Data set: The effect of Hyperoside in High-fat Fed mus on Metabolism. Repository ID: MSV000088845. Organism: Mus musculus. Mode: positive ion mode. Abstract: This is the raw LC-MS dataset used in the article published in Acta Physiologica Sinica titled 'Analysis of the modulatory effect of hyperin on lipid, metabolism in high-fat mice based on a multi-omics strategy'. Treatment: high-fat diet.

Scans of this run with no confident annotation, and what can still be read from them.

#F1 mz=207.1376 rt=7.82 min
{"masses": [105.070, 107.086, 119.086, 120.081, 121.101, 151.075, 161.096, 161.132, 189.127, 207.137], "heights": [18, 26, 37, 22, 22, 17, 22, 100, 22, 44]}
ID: Mass differences fit H2O to 189.127, CH2O2 to 161.132, C2H6O to 161.096, C4H8 to 151.075. Ranked ion formulas (unconfirmed): C13H19O2+ (80% of fragment height). If C13H19O2+: fragments: 189.127 C13H17O+, 161.132 C12H17+, 161.096 C11H13O+, 151.075 C9H11O2+, 121.101 C9H13+, 119.086 C9H11+, 107.086 C8H11+, 105.070 C8H9+.

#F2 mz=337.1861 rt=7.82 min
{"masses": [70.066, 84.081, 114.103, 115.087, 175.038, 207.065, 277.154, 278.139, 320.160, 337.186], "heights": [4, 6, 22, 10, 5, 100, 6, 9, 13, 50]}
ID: Likely Sinapoylagmatine, COc1cc(C=CC(=O)NCCCCN=C(N)N)cc(OC)c1O or a close isomer (C16H24N4O4, [M+H]+). (p = 0.88).
Annotated peaks: 70.066: C4H8N+ | 84.081: C5H10N+ | 114.103: C5H12N3+ | 115.087: C5H11N2O+ | 175.038: C10H7O3+ | 207.065: C11H11O4+ | 277.154: C15H21N2O3+ (loss of CH4N2O) | 278.139: C15H20NO4+ (loss of CH5N3) | 320.160: C16H22N3O4+ (loss of NH3) | 337.186: C16H25N4O4+ (precursor)
Chance of each structure for C16H24N4O4 [M+H]+: Sinapoylagmatine, COc1cc(C=CC(=O)NCCCCN=C(N)N)cc(OC)c1O, p=0.33 | other, p=0.67

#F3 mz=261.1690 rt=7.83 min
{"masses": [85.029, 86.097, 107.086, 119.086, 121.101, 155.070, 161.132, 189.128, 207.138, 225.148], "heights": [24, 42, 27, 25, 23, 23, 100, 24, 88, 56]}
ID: Mass differences fit 2 H2O to 225.148, 3 H2O to 207.138. Low-mass fragments fit 121.101 C9H13+, 119.086 C9H11+, 107.086 C8H11+, 86.097 C5H12N+, 85.029 C4H5O2+. Commonly read as 86.097 (leucine or isoleucine immonium), though other structures fit.

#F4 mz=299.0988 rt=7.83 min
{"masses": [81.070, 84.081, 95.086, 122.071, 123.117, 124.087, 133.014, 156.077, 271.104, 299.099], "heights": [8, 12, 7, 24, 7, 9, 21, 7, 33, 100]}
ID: Mass differences fit CO to 271.104. Low-mass fragments fit 156.077 C6H10N3O2+, 124.087 C6H10N3+, 122.071 C6H8N3+, 95.086 C7H11+, 81.070 C6H9+.

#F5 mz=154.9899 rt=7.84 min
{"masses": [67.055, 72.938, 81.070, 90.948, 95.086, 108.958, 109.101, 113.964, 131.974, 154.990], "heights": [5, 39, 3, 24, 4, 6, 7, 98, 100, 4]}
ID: Reads as inorganic or metal-containing ion. (p = 0.80)

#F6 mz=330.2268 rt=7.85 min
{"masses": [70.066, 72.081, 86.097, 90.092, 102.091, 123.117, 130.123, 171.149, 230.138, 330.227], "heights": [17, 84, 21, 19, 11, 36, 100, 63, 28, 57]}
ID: Ion formula probably C17H32NO5+. This spectrum alone may not be enough to confirm it. (p = 0.67).
Annotated peaks: 123.117: C9H15+ | 230.138: C11H20NO4+ | 330.227: C17H32NO5+ (precursor)

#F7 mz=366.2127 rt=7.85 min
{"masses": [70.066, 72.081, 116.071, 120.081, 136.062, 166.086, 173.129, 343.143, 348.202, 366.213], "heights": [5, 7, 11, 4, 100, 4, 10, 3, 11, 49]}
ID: Ranked ion formulas (unconfirmed): C17H28N5O4+ (75% of fragment height). If right, neutral C17H27N5O4, [M+H]+. If C17H28N5O4+: fragment formulas: 173.129 C8H17N2O2+, 166.086 C9H12NO2+, 136.062 C5H6N5+, 116.071 C5H10NO2+, 72.081 C4H10N+, 70.066 C4H8N+.

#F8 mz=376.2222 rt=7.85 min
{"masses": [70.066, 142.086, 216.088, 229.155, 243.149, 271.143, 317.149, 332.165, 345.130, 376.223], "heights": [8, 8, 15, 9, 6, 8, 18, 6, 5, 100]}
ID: Mass differences fit C3H9N to 317.149. Low-mass fragments fit 142.086 C7H12NO2+.

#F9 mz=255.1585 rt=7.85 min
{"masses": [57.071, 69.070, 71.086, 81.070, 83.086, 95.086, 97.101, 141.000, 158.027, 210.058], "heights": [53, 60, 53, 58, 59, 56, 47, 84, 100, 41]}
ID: Low-mass fragments fit 97.101 C7H13+, 95.086 C7H11+, 83.086 C6H11+, 81.070 C6H9+.

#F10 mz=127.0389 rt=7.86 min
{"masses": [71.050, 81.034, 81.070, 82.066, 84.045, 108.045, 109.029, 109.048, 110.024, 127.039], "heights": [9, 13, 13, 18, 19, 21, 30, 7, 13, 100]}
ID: Mass differences fit H2O to 109.029, CH2O2 to 81.034. Low-mass fragments fit 109.029 C6H5O2+, 81.034 C5H5O+.

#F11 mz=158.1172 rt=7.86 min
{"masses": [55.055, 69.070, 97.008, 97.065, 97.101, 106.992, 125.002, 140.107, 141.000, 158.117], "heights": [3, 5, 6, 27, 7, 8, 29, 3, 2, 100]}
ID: Ion formula probably C8H16NO2+. This spectrum alone may not be enough to confirm it.

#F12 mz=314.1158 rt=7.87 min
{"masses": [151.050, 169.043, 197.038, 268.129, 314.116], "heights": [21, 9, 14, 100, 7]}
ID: Ion formula probably C13H20N3O4S+. (p = 0.53).
Annotated peaks: 151.050: C7H7N2O2+ | 169.043: C7H9N2OS+ | 197.038: C8H9N2O2S+ | 268.129: C12H18N3O4+ (loss of CH2S) | 314.116: C13H20N3O4S+ (precursor)

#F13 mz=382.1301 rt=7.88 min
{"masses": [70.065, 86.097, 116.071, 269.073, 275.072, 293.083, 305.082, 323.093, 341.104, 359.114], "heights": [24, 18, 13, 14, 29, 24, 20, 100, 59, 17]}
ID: Low-mass fragments fit 116.071 C5H10NO2+, 86.097 C5H12N+, 70.065 C4H8N+. Commonly read as 86.097 (leucine or isoleucine immonium), 70.065 (proline immonium), though other structures fit.

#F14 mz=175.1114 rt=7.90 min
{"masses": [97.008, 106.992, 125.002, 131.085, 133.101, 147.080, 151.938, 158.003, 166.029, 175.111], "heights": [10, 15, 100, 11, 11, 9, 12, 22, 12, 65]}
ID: Ion formula probably C12H15O+. Much of the strong signal is not assigned to this ion.

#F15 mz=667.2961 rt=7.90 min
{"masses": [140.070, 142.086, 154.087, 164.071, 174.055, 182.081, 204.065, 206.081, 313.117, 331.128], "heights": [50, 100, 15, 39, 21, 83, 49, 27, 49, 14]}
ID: Low-mass fragments fit 154.087 C8H12NO2+, 142.086 C7H12NO2+, 140.070 C7H10NO2+.
